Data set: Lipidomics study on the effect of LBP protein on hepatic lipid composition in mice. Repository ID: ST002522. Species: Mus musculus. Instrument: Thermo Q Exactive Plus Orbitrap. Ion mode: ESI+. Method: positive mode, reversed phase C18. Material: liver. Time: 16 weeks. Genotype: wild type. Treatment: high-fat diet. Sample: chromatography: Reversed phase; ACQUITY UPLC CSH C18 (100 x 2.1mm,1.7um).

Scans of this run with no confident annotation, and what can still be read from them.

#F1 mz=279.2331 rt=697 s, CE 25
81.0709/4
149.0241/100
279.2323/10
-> Ion formula C18H31O2+; adduct and structure open. May be an in-source fragment. Much of the strong signal is not assigned to this ion. The spectrum may be mixed.

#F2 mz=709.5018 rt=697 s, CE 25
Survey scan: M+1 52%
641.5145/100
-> Tentative formulas, best first: C39H69N2O9+ 0.11.

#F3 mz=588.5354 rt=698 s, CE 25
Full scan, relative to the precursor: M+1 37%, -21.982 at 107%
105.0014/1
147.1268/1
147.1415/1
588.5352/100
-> Ion formula C36H71NNaO3+; adduct and structure open. This ion alone may not settle the call.

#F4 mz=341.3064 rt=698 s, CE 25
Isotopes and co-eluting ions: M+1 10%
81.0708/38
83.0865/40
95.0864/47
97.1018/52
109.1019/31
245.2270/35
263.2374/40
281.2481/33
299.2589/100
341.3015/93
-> Low-mass fragments fit 109.1019 C8H13+, 97.1018 C7H13+, 95.0864 C7H11+, 83.0865 C6H11+, 81.0708 C6H9+.

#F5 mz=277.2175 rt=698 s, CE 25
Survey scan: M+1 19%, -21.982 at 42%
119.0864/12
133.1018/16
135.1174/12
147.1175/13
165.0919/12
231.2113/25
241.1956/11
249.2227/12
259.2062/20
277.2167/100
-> Precursor loses CO to 249.2227. Low-mass fragments fit 147.1175 C11H15+, 135.1174 C10H15+, 133.1018 C10H13+, 119.0864 C9H11+.

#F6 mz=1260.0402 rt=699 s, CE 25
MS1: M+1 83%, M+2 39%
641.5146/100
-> Ion formula probably C78H140NaO10+. Much of the strong signal is not assigned to this ion.

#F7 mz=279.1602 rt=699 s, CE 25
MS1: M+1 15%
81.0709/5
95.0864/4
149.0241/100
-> Ion C16H23O4+, likely [M+H]+ of C16H22O4; structure open. Class: Benzene and substituted derivatives.
Peak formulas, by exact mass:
  81.0709 C6H9+
  95.0864 C7H11+
  149.0241 C8H5O3+
Candidates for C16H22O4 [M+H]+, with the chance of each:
  Dibutyl phthalate, CCCCOC(=O)c1ccccc1C(=O)OCCCC, p=0.30
  Diisobutyl phthalate, CC(C)COC(=O)c1ccccc1C(=O)OCC(C)C, p=0.08
  not listed, p=0.62

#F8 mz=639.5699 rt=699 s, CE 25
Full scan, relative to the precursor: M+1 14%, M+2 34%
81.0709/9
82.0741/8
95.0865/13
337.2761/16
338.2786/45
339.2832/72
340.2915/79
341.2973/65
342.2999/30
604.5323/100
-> Low-mass fragments fit 95.0865 C7H11+, 81.0709 C6H9+.

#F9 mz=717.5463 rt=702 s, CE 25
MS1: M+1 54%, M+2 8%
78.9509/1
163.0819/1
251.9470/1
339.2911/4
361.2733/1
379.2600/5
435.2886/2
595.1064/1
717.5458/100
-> Ion formula C45H74NaO5+; adduct and structure open. This ion alone may not settle the call.

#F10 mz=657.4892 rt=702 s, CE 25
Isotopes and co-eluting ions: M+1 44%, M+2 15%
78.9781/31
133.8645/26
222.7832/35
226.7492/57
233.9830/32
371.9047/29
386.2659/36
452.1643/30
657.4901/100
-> Ion formula C39H70KO5+; adduct and structure open. This ion alone may not settle the call. Much of the strong signal is not assigned to this ion.

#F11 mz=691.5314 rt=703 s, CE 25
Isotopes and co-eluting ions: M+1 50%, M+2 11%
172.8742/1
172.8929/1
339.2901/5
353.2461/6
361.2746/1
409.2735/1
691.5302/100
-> Ion formula C43H72NaO5+; adduct and structure open.

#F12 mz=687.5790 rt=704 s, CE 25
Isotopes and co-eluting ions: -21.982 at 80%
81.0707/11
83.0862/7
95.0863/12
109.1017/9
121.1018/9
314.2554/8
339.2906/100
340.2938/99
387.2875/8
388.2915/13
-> Ion formula C43H76NO5+; adduct and structure open. What was isolated is the M+1 isotope of that ion.

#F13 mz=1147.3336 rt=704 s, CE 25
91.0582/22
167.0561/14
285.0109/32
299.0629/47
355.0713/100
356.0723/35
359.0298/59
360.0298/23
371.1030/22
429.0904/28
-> Reads as siloxane background ion.

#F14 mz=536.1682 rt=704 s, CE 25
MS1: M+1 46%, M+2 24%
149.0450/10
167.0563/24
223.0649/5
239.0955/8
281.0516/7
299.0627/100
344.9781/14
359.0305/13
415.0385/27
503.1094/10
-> Reads as siloxane background ion.

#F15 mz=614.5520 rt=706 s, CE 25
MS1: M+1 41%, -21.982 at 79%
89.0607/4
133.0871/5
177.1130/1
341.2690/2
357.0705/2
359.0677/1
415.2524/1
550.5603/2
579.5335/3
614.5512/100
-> Ion formula C38H73NNaO3+; adduct and structure open. This ion alone may not settle the call.
